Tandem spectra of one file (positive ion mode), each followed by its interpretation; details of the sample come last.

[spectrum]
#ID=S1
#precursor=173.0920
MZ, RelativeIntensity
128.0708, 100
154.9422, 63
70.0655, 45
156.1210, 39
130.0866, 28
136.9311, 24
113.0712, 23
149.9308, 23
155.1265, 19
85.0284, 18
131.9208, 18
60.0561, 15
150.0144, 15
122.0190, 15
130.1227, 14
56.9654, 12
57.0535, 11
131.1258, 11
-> Likely formula C7H12N2O3 ([M+H]+, ion C7H13N2O3+). tR 0.7 min.

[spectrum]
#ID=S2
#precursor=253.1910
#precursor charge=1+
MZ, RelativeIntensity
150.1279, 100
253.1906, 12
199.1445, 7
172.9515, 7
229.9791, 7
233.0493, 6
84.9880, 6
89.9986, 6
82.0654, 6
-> Tentative composition C14H25N2O2+. tR 1.4 min.
Assigned peaks: 82.0654 C5H8N+; 150.1279 C10H16N+; 199.1445 C10H19N2O2+; 253.1906 C14H25N2O2+ precursor

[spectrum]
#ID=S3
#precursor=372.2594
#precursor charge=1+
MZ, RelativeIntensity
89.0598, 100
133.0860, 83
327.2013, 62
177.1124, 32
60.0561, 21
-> Likely formula C16H34O8 ([M+NH4]+, ion C16H38NO8+). This scan alone may not settle the call. tR 2.2 min.
Assigned peaks: 89.0598 C4H9O2+; 133.0860 C6H13O3+; 177.1124 C8H17O4+; 327.2013 C14H31O8+
Ranked candidates for C16H34O8 [M+NH4]+: CCOCCOCCOCCOCCOCCOCCOCCO (0.16); none of these (0.84)

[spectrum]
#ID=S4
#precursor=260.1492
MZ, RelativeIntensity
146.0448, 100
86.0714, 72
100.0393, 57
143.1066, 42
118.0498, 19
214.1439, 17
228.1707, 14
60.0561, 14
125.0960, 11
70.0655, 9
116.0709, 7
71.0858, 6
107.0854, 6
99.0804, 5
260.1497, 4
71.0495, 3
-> Likely formula C12H21NO5 ([M+H]+, ion C12H22NO5+). Likely class: Carboxylic acids and derivatives. tR 2.2 min.
Assigned peaks: 70.0655 C4H8N+; 71.0858 C5H11+; 99.0804 C6H11O+; 100.0393 C4H6NO2+; 107.0854 C8H11+; 116.0709 C5H10NO2+; 118.0498 C4H8NO3+; 125.0960 C8H13O+; 143.1066 C8H15O2+; 146.0448 C5H8NO4+; 214.1439 C11H20NO3+; 260.1497 C12H22NO5+ precursor

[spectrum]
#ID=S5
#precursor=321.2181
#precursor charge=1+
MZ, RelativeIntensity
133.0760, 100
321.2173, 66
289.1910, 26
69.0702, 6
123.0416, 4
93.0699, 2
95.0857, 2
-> Likely formula C18H28N2O3 ([M+H]+, ion C18H29N2O3+). tR 3.8 min.
Assigned peaks: 69.0702 C5H9+; 133.0760 C8H9N2+; 289.1910 C17H25N2O2+; 321.2173 C18H29N2O3+ precursor

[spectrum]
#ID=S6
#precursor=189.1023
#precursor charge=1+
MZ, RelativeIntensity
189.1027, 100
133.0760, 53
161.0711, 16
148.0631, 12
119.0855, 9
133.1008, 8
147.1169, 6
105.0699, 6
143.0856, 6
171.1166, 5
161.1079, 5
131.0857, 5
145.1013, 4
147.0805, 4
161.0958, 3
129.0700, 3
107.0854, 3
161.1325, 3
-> Likely formula C11H12N2O ([M+H]+, ion C11H13N2O+). tR 4.1 min.
Assigned peaks: 105.0699 C8H9+; 107.0854 C8H11+; 119.0855 C9H11+; 129.0700 C10H9+; 131.0857 C10H11+; 133.0760 C8H9N2+; 133.1008 C10H13+; 147.0805 C10H11O+; 148.0631 C8H8N2O+•; 161.0711 C9H9N2O+; 161.1079 C10H13N2+; 189.1027 C11H13N2O+ precursor
Ranked candidates for C11H12N2O [M+H]+: 1-methyl-3-prop-2-enylbenzimidazol-2-one, C=CCn1c(=O)n(C)c2ccccc21 (0.10); none of these (0.90)

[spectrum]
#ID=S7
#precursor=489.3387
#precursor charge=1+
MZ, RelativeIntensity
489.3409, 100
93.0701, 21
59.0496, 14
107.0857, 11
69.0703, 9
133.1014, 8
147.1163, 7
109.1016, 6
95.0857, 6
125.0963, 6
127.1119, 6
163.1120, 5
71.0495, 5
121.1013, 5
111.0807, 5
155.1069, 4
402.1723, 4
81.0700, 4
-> Low-mass fragments fit 163.1120 C11H15O+, 155.1069 C9H15O2+, 147.1163 C11H15+, 133.1014 C10H13+, 127.1119 C8H15O+, 125.0963 C8H13O+, 121.1013 C9H13+, 111.0807 C7H11O+, 109.1016 C8H13+, 107.0857 C8H11+, 95.0857 C7H11+, 93.0701 C7H9+, 81.0700 C6H9+, 71.0495 C4H7O+, 69.0703 C5H9+, 59.0496 C3H7O+. tR 6.4 min.

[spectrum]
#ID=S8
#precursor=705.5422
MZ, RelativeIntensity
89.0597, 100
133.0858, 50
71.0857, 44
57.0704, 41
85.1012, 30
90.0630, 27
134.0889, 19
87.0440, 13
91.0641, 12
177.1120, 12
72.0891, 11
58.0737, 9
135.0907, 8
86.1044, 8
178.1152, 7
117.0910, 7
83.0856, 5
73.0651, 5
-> Candidate ion formulas, none certain: C39H78O8P+ 0.66. Top candidate: [M+H]+ of C39H77O8P. Assuming C39H78O8P+: fragment formulas: 117.0910 C6H13O2+, 87.0440 C4H7O2+, 85.1012 C6H13+, 83.0856 C6H11+, 73.0651 C4H9O+, 71.0857 C5H11+, 57.0704 C4H9+. tR 7.1 min.

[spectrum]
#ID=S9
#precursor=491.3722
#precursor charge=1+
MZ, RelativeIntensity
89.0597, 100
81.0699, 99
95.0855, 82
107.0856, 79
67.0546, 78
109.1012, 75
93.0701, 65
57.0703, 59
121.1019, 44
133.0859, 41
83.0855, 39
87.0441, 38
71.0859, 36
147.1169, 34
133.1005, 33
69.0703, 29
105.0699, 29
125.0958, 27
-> Tentative composition C30H51O5+. This scan alone may not settle the call. tR 7.6 min.
Assigned peaks: 57.0703 C4H9+; 67.0546 C5H7+; 69.0703 C5H9+; 71.0859 C5H11+; 81.0699 C6H9+; 83.0855 C6H11+; 87.0441 C4H7O2+; 93.0701 C7H9+; 95.0855 C7H11+; 105.0699 C8H9+; 107.0856 C8H11+; 109.1012 C8H13+; 121.1019 C9H13+; 125.0958 C8H13O+; 133.1005 C10H13+; 147.1169 C11H15+

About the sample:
Source given for the study: environmental samples
Instrument: Q Exactive
Method: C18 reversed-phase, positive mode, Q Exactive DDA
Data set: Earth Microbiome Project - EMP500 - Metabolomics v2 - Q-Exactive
